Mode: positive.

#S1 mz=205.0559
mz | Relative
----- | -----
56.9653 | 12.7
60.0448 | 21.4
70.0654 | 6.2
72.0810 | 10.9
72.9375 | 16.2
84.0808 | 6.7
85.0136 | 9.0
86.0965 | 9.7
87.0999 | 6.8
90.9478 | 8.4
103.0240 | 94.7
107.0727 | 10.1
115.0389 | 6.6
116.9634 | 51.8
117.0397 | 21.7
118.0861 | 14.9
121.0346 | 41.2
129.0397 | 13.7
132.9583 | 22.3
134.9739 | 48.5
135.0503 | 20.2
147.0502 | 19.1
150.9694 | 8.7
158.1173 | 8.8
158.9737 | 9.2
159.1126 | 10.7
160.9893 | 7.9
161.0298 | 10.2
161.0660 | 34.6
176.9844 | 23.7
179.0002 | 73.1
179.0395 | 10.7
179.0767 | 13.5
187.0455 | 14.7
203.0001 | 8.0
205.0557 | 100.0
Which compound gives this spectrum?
Mass differences fit H2O to 187.0455, CO2 to 161.0660. No confident formula. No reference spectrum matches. tR 0.4 min.

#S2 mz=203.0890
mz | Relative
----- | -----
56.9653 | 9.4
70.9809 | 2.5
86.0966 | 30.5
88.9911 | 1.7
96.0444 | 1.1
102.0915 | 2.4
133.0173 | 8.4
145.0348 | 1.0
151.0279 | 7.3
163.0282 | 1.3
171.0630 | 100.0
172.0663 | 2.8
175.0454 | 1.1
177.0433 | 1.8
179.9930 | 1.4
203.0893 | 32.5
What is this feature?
Mass differences fit CH4O to 171.0630. No confident formula. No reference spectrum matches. tR 0.4 min.

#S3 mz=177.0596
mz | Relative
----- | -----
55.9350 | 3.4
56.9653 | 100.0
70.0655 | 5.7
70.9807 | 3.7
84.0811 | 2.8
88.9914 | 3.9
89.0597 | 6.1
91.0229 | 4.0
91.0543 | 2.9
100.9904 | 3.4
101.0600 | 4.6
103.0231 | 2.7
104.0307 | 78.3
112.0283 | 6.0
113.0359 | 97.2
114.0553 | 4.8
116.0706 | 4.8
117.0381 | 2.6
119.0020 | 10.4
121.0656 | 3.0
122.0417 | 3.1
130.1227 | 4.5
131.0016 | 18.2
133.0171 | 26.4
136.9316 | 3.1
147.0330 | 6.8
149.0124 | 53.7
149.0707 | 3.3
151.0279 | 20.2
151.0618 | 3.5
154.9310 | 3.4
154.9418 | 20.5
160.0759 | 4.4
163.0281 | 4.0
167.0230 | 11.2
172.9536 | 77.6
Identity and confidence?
Fragments with one fitting formula: 89.0597 C4H9O2+. No confident formula. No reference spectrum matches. tR 0.4 min.

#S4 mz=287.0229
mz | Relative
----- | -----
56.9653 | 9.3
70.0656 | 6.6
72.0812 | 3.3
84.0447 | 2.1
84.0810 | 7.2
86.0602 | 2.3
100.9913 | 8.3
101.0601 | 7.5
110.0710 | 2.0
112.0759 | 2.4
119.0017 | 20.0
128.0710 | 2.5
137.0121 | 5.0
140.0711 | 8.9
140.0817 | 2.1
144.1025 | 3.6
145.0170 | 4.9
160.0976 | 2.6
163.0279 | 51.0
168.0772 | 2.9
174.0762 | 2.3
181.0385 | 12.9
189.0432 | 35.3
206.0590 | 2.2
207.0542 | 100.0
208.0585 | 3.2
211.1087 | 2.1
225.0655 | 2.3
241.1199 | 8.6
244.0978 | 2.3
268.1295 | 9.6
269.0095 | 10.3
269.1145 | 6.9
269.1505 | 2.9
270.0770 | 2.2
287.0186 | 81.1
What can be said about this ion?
Fragments with one fitting formula: 101.0601 C5H9O2+, 84.0810 C5H10N+, 70.0656 C4H8N+. No confident formula. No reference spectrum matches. tR 0.4 min.

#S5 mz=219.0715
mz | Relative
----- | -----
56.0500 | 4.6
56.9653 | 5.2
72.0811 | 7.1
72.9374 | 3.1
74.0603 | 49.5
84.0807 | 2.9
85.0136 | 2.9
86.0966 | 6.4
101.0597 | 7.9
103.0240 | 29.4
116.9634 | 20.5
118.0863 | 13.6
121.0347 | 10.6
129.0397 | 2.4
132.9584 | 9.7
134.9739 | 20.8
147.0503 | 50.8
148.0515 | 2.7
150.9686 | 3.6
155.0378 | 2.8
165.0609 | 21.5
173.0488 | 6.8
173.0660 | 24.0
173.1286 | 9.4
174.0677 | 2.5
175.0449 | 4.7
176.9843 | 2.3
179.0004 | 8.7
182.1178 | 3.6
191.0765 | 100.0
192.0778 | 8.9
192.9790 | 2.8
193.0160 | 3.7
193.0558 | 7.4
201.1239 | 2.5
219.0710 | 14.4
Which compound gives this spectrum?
Mass differences fit CO to 191.0765, CH2O2 to 173.0660. No confident formula. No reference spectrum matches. tR 0.4 min.

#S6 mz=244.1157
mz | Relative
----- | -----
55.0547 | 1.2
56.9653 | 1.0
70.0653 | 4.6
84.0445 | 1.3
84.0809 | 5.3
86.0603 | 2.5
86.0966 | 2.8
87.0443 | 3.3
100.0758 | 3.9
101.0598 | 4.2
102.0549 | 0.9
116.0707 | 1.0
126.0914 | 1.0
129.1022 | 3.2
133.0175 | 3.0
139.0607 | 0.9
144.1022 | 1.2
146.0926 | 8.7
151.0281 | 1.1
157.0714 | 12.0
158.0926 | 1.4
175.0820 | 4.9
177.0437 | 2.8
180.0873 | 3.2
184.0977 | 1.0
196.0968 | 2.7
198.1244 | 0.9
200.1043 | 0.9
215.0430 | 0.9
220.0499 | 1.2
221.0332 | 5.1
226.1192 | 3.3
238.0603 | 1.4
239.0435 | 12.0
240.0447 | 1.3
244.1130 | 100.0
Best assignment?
Fragments with one fitting formula: 144.1022 C7H14NO2+, 116.0707 C5H10NO2+, 102.0549 C4H8NO2+, 101.0598 C5H9O2+, 100.0758 C5H10NO+, 87.0443 C4H7O2+, 86.0966 C5H12N+, 86.0603 C4H8NO+, 84.0809 C5H10N+, 70.0653 C4H8N+, 55.0547 C4H7+. Commonly read as 86.0966 (leucine or isoleucine immonium), 84.0809 (lysine or pipecolate immonium), 70.0653 (proline immonium), though other structures fit. No confident formula. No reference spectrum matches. tR 0.4 min.

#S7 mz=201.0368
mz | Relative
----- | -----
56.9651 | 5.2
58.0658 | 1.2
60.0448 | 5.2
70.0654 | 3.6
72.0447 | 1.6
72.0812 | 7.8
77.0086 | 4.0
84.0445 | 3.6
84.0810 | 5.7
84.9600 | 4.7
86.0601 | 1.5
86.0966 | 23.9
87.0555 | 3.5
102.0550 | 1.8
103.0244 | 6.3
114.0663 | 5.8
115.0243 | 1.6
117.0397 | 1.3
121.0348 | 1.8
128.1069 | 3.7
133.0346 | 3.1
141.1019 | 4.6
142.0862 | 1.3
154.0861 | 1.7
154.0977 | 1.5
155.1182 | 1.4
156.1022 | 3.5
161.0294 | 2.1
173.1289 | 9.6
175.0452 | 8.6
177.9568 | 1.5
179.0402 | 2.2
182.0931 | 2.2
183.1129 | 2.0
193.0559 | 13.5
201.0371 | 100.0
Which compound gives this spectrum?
No confident formula. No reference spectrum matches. tR 0.4 min.

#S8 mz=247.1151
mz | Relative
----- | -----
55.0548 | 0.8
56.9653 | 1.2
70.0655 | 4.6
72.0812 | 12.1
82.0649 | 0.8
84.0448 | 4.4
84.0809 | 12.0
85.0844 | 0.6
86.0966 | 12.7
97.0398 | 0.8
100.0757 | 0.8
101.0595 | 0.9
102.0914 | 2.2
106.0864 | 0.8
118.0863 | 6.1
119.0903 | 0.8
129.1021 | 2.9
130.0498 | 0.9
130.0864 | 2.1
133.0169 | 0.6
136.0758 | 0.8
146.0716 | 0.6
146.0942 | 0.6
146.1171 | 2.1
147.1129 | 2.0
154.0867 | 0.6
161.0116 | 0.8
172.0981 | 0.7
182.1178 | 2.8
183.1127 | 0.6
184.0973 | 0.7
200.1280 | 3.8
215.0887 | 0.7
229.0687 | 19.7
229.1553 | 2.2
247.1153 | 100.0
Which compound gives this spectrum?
Fragments with one fitting formula: 130.0864 C6H12NO2+, 129.1021 C6H13N2O+, 118.0863 C5H12NO2+, 102.0914 C5H12NO+, 86.0966 C5H12N+, 84.0809 C5H10N+, 84.0448 C4H6NO+, 72.0812 C4H10N+, 70.0655 C4H8N+. Commonly read as 86.0966 (leucine or isoleucine immonium), 84.0809 (lysine or pipecolate immonium), 84.0448 (glutamate or glutamine fragment), though other structures fit. No confident formula. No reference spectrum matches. tR 0.4 min.

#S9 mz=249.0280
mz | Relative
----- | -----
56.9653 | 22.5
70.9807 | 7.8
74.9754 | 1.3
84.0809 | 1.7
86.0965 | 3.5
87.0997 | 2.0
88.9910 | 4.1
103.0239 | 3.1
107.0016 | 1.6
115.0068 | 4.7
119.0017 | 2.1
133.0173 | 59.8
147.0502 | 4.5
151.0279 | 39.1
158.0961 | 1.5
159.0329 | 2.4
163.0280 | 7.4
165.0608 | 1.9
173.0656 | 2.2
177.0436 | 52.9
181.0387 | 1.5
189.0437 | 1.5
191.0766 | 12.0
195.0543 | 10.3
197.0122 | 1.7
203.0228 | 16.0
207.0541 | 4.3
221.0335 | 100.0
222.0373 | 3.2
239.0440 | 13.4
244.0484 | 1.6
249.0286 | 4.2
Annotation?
Probably not a sample metabolite as such: calcium adduct ion, CaC7H13O7+. Confidence 0.90. tR 0.4 min.

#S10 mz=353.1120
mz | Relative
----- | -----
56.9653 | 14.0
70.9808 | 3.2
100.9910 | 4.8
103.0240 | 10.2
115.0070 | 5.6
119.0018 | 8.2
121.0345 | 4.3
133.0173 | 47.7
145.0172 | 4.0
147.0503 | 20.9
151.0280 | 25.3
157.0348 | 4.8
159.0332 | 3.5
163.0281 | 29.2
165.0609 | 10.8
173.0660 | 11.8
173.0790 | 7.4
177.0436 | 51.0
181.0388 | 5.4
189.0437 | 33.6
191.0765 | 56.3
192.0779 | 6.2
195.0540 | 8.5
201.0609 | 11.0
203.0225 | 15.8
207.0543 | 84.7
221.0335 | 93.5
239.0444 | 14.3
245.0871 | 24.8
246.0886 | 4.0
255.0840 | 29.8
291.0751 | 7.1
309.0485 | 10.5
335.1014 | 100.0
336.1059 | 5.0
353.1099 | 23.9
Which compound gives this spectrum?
Mass differences fit H2O to 335.1014, C6H10O4 to 207.0543. Candidate ion formulas, none certain: C11H21N4O7S+ (score 0.12, explains 65%). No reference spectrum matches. tR 0.4 min.

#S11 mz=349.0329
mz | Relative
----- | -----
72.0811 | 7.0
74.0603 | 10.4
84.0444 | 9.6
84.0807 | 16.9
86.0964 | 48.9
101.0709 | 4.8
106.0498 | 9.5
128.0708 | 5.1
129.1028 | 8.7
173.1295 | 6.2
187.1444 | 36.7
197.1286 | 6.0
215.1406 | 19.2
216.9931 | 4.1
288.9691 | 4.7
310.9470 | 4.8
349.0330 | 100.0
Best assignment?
Reads as inorganic or metal-containing ion. A better scan would help confirm this. Confidence 0.78. tR 0.4 min.

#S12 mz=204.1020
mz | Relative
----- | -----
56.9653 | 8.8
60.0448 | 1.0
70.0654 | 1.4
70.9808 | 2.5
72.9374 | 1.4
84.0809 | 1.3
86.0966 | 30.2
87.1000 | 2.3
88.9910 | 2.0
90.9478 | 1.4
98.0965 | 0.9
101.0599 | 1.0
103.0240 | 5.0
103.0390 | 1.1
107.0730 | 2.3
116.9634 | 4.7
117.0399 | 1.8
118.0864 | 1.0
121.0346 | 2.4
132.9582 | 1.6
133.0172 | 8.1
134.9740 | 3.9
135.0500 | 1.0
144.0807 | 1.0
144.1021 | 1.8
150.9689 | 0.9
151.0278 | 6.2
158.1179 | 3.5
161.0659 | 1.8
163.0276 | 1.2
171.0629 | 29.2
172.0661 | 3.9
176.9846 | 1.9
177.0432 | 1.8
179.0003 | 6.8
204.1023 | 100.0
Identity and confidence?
Tentative composition C12H14NO2+. Another ion of the same compound would help confirm this. tR 0.4 min.

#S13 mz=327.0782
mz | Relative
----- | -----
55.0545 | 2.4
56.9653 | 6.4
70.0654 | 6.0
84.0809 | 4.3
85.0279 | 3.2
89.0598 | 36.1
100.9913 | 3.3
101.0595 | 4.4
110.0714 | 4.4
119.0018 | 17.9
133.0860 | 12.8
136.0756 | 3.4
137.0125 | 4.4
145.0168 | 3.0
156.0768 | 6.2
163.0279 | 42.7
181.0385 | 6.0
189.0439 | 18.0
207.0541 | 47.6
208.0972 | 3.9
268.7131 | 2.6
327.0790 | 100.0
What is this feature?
Fragments with one fitting formula: 136.0756 C8H10NO+, 110.0714 C5H8N3+, 89.0598 C4H9O2+, 85.0279 C4H5O2+, 84.0809 C5H10N+, 70.0654 C4H8N+, 55.0545 C4H7+. Commonly read as 89.0598 (polyethylene glycol unit), though other structures fit. No confident formula. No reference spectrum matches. tR 0.4 min.

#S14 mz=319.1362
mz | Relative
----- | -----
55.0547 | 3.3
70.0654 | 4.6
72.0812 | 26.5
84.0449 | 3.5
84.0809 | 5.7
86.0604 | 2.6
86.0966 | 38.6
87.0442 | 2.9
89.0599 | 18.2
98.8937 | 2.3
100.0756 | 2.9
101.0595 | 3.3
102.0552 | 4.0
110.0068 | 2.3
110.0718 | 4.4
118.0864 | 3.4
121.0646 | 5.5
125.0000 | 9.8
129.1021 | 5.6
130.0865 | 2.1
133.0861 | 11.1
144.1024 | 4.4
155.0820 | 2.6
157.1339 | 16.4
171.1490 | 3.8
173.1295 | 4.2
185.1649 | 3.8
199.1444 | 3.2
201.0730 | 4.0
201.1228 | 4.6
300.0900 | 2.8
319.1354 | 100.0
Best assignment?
Fragments with one fitting formula: 157.1339 C8H17N2O+, 130.0865 C6H12NO2+, 118.0864 C5H12NO2+, 102.0552 C4H8NO2+, 101.0595 C5H9O2+, 100.0756 C5H10NO+, 89.0599 C4H9O2+, 87.0442 C4H7O2+, 86.0966 C5H12N+, 86.0604 C4H8NO+, 84.0809 C5H10N+, 84.0449 C4H6NO+, 72.0812 C4H10N+, 70.0654 C4H8N+, 55.0547 C4H7+. Commonly read as 89.0599 (polyethylene glycol unit), 86.0966 (leucine or isoleucine immonium), though other structures fit. No confident formula. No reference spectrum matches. tR 0.4 min.

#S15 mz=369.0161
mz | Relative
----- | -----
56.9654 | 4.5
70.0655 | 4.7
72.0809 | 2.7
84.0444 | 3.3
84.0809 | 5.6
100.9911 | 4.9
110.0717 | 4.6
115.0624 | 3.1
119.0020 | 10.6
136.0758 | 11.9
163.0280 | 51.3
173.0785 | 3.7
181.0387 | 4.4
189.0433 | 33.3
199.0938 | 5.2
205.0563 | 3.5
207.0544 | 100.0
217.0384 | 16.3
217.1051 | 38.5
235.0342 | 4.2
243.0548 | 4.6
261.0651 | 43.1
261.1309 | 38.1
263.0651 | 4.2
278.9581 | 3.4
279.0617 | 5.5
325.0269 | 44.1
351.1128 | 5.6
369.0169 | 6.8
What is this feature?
Mass differences fit CO2 to 325.0269. Fragments with one fitting formula: 136.0758 C8H10NO+, 84.0809 C5H10N+. No confident formula. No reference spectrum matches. tR 0.4 min.

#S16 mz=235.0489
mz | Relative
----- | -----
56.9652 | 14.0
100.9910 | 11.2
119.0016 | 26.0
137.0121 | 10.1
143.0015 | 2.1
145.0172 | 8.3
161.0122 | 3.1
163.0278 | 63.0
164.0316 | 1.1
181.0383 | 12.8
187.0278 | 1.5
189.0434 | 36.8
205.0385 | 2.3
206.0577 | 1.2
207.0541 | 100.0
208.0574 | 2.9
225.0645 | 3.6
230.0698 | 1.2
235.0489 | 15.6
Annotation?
Reads as metal adduct ion. Confidence 0.90. tR 0.4 min.

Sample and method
Organism or sample type: Homo sapiens
Mass spectrometer: Q Exactive
Study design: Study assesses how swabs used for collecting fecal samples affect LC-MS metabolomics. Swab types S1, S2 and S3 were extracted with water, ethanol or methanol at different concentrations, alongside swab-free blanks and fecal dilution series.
Material: feces
Extract: 90% methanol
Method: C18 RP-UHPLC Q Exactive positive
Swab type: S1
Data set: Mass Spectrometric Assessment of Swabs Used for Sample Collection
